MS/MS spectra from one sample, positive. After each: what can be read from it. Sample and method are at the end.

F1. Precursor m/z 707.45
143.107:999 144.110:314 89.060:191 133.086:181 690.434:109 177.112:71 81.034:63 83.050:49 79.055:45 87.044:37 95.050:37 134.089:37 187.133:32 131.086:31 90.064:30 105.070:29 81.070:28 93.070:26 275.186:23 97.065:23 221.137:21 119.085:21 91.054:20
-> Low-mass fragments fit 89.060 C4H9O2+, 81.034 C5H5O+. Commonly read as 89.060 (polyethylene glycol unit), though other structures fit. No confident formula. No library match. RT 300 s.

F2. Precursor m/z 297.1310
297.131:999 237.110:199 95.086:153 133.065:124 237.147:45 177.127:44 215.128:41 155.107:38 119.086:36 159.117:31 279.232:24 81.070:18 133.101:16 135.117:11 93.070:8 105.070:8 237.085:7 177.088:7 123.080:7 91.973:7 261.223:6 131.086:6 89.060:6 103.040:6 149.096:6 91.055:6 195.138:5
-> Low-mass fragments fit 159.117 C12H15+, 135.117 C10H15+, 119.086 C9H11+, 95.086 C7H11+, 81.070 C6H9+. No confident formula. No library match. RT 301 s.

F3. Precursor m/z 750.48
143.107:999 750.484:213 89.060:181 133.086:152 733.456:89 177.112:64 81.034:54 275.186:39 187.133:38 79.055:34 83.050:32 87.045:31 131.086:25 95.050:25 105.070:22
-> Low-mass fragments fit 89.060 C4H9O2+, 81.034 C5H5O+. Commonly read as 89.060 (polyethylene glycol unit), though other structures fit. No confident formula. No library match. RT 301 s.

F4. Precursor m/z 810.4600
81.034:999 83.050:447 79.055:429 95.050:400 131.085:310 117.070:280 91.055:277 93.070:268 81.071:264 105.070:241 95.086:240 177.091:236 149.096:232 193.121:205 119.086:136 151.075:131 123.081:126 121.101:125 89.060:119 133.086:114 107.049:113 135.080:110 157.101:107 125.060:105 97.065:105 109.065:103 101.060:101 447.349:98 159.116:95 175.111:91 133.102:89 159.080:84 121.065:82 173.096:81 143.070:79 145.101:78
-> Low-mass fragments fit 159.116 C12H15+, 157.101 C12H13+, 145.101 C11H13+, 131.085 C10H11+, 123.081 C8H11O+, 121.101 C9H13+, 119.086 C9H11+, 117.070 C9H9+, 109.065 C7H9O+, 107.049 C7H7O+, 105.070 C8H9+, 101.060 C5H9O2+, 95.086 C7H11+, 95.050 C6H7O+, 93.070 C7H9+, 91.055 C7H7+, 89.060 C4H9O2+, 83.050 C5H7O+, 81.071 C6H9+, 81.034 C5H5O+, 79.055 C6H7+. Commonly read as 91.055 (benzyl or tropylium), though other structures fit. No confident formula. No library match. RT 302 s.

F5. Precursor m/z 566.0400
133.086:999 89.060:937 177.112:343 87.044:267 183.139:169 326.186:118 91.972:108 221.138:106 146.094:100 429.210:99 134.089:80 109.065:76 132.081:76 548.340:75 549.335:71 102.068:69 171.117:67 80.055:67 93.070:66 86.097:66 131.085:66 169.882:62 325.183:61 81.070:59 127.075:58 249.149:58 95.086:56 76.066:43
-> Low-mass fragments fit 171.117 C13H15+, 132.081 C9H10N+, 131.085 C10H11+, 95.086 C7H11+, 93.070 C7H9+, 89.060 C4H9O2+, 87.044 C4H7O2+, 86.097 C5H12N+, 81.070 C6H9+. Commonly read as 89.060 (polyethylene glycol unit), though other structures fit. No confident formula. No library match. RT 303 s.

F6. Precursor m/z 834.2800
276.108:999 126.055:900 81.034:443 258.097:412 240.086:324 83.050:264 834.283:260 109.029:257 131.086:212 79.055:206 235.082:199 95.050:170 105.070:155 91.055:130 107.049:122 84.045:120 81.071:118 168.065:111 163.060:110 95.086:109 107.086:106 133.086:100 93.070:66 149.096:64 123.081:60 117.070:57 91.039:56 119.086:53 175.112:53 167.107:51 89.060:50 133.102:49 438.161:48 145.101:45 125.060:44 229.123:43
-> Low-mass fragments fit 149.096 C10H13O+, 131.086 C10H11+, 123.081 C8H11O+, 119.086 C9H11+, 117.070 C9H9+, 109.029 C6H5O2+, 107.086 C8H11+, 107.049 C7H7O+, 105.070 C8H9+, 95.086 C7H11+, 95.050 C6H7O+, 93.070 C7H9+, 91.055 C7H7+, 91.039 C3H7O3+, 89.060 C4H9O2+, 84.045 C4H6NO+, 83.050 C5H7O+, 81.071 C6H9+, 81.034 C5H5O+, 79.055 C6H7+. No confident formula. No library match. RT 303 s.

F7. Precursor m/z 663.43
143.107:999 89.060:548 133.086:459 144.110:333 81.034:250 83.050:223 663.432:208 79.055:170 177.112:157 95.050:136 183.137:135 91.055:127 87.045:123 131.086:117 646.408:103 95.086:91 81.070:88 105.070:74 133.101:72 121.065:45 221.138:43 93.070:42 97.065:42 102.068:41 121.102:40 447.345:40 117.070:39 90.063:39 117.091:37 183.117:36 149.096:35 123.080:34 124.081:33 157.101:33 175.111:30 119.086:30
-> Best ion formula, uncertain: C30H64NO14+. The selected precursor is its M+1 isotope peak. Estimated probability 0.59. RT 303 s.

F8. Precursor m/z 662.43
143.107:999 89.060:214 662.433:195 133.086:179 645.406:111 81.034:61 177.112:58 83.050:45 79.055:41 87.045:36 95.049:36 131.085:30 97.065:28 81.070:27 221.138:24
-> Low-mass fragments fit 89.060 C4H9O2+, 81.034 C5H5O+. Commonly read as 89.060 (polyethylene glycol unit), though other structures fit. No confident formula. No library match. RT 303 s.

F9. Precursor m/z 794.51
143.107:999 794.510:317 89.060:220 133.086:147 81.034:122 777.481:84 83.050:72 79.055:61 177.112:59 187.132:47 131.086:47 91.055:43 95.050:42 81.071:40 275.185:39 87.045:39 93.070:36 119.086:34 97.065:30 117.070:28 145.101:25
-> Low-mass fragments fit 89.060 C4H9O2+, 83.050 C5H7O+, 81.034 C5H5O+, 79.055 C6H7+. Commonly read as 89.060 (polyethylene glycol unit), though other structures fit. No confident formula. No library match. RT 303 s.

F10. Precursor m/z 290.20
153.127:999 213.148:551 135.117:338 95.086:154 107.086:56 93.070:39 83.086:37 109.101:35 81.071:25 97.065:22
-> Low-mass fragments fit 95.086 C7H11+. No confident formula. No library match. RT 303 s.

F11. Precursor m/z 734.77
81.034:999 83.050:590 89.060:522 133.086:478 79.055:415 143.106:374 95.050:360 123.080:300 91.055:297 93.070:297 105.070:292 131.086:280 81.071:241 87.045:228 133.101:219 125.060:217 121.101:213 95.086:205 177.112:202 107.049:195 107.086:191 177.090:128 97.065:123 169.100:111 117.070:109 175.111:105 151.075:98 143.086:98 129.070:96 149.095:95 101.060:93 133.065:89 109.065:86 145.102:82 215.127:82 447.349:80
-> Low-mass fragments fit 169.100 C13H13+, 145.102 C11H13+, 143.086 C11H11+, 131.086 C10H11+, 129.070 C10H9+, 121.101 C9H13+, 117.070 C9H9+, 109.065 C7H9O+, 107.086 C8H11+, 107.049 C7H7O+, 105.070 C8H9+, 101.060 C5H9O2+, 97.065 C6H9O+, 95.086 C7H11+, 95.050 C6H7O+, 93.070 C7H9+, 91.055 C7H7+, 89.060 C4H9O2+, 87.045 C4H7O2+, 83.050 C5H7O+, 81.071 C6H9+, 81.034 C5H5O+, 79.055 C6H7+. Commonly read as 91.055 (benzyl or tropylium), 89.060 (polyethylene glycol unit), though other structures fit. No confident formula. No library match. RT 304 s.

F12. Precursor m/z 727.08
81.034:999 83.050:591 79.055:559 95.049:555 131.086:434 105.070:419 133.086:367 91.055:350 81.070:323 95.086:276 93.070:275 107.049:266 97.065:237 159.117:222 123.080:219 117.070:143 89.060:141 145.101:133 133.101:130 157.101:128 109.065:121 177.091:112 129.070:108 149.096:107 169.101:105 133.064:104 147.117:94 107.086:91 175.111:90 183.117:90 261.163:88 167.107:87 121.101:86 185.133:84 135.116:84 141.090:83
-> Low-mass fragments fit 169.101 C13H13+, 159.117 C12H15+, 157.101 C12H13+, 147.117 C11H15+, 145.101 C11H13+, 135.116 C10H15+, 131.086 C10H11+, 129.070 C10H9+, 121.101 C9H13+, 117.070 C9H9+, 109.065 C7H9O+, 107.086 C8H11+, 105.070 C8H9+, 97.065 C6H9O+, 95.086 C7H11+, 93.070 C7H9+, 91.055 C7H7+, 89.060 C4H9O2+, 83.050 C5H7O+, 81.070 C6H9+, 81.034 C5H5O+, 79.055 C6H7+. Commonly read as 91.055 (benzyl or tropylium), though other structures fit. No confident formula. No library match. RT 304 s.

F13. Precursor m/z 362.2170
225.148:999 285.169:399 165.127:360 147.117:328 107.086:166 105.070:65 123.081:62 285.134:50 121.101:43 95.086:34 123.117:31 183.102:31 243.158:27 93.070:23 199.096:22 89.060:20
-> Low-mass fragments fit 147.117 C11H15+, 107.086 C8H11+, 105.070 C8H9+. No confident formula. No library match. RT 306 s.

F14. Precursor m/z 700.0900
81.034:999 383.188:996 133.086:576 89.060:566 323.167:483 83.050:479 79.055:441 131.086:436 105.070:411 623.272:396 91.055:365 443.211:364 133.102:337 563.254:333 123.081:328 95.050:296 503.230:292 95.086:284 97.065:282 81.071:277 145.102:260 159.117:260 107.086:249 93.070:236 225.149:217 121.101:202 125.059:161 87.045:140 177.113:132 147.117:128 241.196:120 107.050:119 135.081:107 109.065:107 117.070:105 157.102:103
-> Low-mass fragments fit 159.117 C12H15+, 157.102 C12H13+, 147.117 C11H15+, 145.102 C11H13+, 131.086 C10H11+, 123.081 C8H11O+, 121.101 C9H13+, 117.070 C9H9+, 109.065 C7H9O+, 107.086 C8H11+, 107.050 C7H7O+, 105.070 C8H9+, 97.065 C6H9O+, 95.086 C7H11+, 95.050 C6H7O+, 93.070 C7H9+, 91.055 C7H7+, 89.060 C4H9O2+, 87.045 C4H7O2+, 83.050 C5H7O+, 81.071 C6H9+, 81.034 C5H5O+, 79.055 C6H7+. Commonly read as 91.055 (benzyl or tropylium), 89.060 (polyethylene glycol unit), though other structures fit. No confident formula. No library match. RT 307 s.

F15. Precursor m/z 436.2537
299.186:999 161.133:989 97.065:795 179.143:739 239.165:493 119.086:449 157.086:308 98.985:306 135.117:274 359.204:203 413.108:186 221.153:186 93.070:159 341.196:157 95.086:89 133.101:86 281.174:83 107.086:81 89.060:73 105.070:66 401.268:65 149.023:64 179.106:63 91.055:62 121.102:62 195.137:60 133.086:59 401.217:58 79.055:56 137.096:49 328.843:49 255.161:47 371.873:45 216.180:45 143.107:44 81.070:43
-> Low-mass fragments fit 161.133 C12H17+, 135.117 C10H15+, 121.102 C9H13+, 119.086 C9H11+, 107.086 C8H11+, 105.070 C8H9+, 97.065 C6H9O+, 95.086 C7H11+, 93.070 C7H9+, 91.055 C7H7+, 89.060 C4H9O2+, 79.055 C6H7+. No confident formula. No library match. RT 307 s.

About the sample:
Species: Homo sapiens
MS platform: Q Exactive
Method: Q Exactive
Material: feces
Title: AMG SeedGrant
